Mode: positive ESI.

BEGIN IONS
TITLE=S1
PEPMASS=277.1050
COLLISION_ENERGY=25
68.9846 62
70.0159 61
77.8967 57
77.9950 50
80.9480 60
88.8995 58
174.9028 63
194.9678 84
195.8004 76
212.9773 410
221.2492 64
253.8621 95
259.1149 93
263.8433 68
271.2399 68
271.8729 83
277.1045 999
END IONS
Likely inorganic or metal-containing ion. A better scan would help confirm this. Confidence 0.78.

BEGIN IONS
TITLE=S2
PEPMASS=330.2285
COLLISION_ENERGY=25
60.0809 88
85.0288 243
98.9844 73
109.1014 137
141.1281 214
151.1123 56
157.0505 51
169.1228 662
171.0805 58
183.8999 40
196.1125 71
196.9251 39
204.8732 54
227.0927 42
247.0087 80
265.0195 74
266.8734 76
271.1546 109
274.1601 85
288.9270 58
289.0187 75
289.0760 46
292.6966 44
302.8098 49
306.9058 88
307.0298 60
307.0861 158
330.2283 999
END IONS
Losses from the precursor: C3H9N to 271.1546. Small ions: 169.1228 C10H17O2+, 151.1123 C10H15O+, 141.1281 C9H17O+, 109.1014 C8H13+, 85.0288 C4H5O2+, 60.0809 C3H10N+. Commonly read as 85.0288 (the acylcarnitine marker), though other structures fit. Formula candidates: C17H32NO5+ 0.41.

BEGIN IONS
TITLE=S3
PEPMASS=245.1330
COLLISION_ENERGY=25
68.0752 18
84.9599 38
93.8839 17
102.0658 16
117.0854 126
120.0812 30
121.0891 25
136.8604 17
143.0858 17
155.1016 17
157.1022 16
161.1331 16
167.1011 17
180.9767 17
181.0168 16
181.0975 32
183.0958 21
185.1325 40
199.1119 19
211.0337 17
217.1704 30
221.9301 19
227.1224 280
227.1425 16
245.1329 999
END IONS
Losses from the precursor: H2O to 227.1224.

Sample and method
Source given for the study: Homo sapiens
Dataset: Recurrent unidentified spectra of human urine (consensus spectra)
